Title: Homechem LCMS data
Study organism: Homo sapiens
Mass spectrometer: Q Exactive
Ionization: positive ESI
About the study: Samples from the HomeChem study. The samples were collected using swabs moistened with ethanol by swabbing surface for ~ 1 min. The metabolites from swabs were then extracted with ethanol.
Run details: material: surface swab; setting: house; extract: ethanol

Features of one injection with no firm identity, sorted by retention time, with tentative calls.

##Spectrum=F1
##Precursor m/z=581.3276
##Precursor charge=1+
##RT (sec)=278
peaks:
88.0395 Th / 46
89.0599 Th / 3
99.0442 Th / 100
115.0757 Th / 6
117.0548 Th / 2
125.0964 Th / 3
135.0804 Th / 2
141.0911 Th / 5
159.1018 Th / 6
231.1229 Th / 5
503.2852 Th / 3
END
Small ions: 159.1018 C8H15O3+, 141.0911 C8H13O2+, 115.0757 C6H11O2+, 99.0442 C5H7O2+, 88.0395 C3H6NO2+.

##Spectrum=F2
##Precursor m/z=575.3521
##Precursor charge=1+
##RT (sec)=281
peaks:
83.0859 Th / 13 C6H11+
97.0650 Th / 15 C6H9O+
99.0442 Th / 12 C5H7O2+
115.0756 Th / 100 C6H11O2+
129.0548 Th / 11 C6H9O3+
141.0911 Th / 22 C8H13O2+
147.0656 Th / 10 C6H11O4+
159.1019 Th / 63 C8H15O3+
171.1131 Th / 97 C8H15N2O2+
215.1395 Th / 18 C10H19N2O3+
273.1703 Th / 24 C14H25O5+
295.2025 Th / 10 C16H27N2O3+
387.2391 Th / 10 C20H35O7+
557.3473 Th / 14
END
Ion C28H51N2O10+, likely [M+H]+ of C28H50N2O10; structure open. This scan alone may not settle the call. Estimated probability 0.71.

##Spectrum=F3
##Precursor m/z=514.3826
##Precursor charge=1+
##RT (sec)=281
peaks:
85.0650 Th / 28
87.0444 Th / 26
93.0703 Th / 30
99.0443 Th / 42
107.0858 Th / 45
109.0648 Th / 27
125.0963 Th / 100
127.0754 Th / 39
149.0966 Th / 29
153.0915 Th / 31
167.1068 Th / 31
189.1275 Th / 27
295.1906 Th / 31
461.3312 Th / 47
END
Small ions: 153.0915 C9H13O2+, 149.0966 C10H13O+, 127.0754 C7H11O2+, 125.0963 C8H13O+, 109.0648 C7H9O+, 107.0858 C8H11+, 99.0443 C5H7O2+, 93.0703 C7H9+, 87.0444 C4H7O2+, 85.0650 C5H9O+.

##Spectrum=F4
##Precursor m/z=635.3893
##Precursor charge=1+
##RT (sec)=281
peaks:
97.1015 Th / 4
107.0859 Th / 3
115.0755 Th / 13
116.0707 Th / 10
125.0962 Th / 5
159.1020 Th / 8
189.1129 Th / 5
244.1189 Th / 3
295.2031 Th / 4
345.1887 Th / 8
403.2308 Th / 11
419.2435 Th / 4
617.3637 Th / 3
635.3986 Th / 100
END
Small ions: 159.1020 C8H15O3+, 125.0962 C8H13O+, 116.0707 C5H10NO2+, 115.0755 C6H11O2+, 107.0859 C8H11+, 97.1015 C7H13+.

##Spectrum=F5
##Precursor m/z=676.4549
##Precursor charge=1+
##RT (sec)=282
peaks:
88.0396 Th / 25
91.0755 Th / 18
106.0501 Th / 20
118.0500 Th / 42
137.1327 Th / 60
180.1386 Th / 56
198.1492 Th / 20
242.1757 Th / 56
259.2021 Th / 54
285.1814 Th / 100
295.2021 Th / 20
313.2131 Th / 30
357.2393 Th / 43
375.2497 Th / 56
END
Tentative formulas, best first: C37H62N3O8+ (score 0.78, explains 93%). Assuming C37H62N3O8+: peaks explained: 375.2497 C18H35N2O6+, 357.2393 C18H33N2O5+, 313.2131 C16H29N2O4+, 295.2021 C16H27N2O3+, 285.1814 C14H25N2O4+, 259.2021 C13H27N2O3+, 242.1757 C13H24NO3+, 198.1492 C11H20NO2+, 180.1386 C11H18NO+, 137.1327 C10H17+, 118.0500 C4H8NO3+, 106.0501 C3H8NO3+, 91.0755 C4H11O2+, 88.0396 C3H6NO2+.

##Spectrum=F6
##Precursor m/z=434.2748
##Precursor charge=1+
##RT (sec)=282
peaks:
83.0858 Th / 7 C6H11+
85.0651 Th / 7 C5H9O+
97.1013 Th / 34 C7H13+
107.0858 Th / 10 C8H11+
109.1014 Th / 46 C8H13+
125.0963 Th / 45 C8H13O+
135.0806 Th / 7 C9H11O+
171.1015 Th / 9 C9H15O3+
173.1176 Th / 16 C9H17O3+
189.1124 Th / 43 C9H17O4+
227.1283 Th / 100 C12H19O4+
229.1441 Th / 28 C12H21O4+
245.1388 Th / 30 C12H21O5+
399.2386 Th / 83 C21H35O7+
END
Ion C21H40NO8+, likely [M+NH4]+ of C21H36O8; structure open. Estimated probability 0.98.

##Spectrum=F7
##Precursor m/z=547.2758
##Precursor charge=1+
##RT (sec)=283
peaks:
81.0702 Th / 17 C6H9+
83.0497 Th / 25 C5H7O+
93.0701 Th / 18 C7H9+
99.0444 Th / 24 C5H7O2+
101.0599 Th / 57 C5H9O2+
107.0857 Th / 19 C8H11+
109.0651 Th / 17 C7H9O+
111.0443 Th / 85 C6H7O2+
125.0964 Th / 23 C8H13O+
129.0547 Th / 82 C6H9O3+
147.0655 Th / 33 C6H11O4+
183.1021 Th / 28 C10H15O3+
201.1123 Th / 100 C10H17O4+
547.2796 Th / 22 precursor
END
Ion C26H43O12+, likely [M+H]+ of C26H42O12; structure open. Estimated probability 0.82.
Chance of each structure for C26H42O12 [M+H]+: O=C(O)CCCCC(=O)OCCCCOC(=O)CCCCC(=O)OCCCCOC(=O)CCCCC(=O)O (in silico), p=0.13; other, p=0.87

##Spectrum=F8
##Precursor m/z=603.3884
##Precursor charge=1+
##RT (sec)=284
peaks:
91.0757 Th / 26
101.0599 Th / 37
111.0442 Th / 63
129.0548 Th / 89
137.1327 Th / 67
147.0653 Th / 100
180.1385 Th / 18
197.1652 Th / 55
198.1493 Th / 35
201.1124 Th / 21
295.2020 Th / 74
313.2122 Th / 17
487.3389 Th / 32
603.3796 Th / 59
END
Small ions: 137.1327 C10H17+, 129.0548 C6H9O3+, 111.0442 C6H7O2+, 101.0599 C5H9O2+, 91.0757 C4H11O2+.
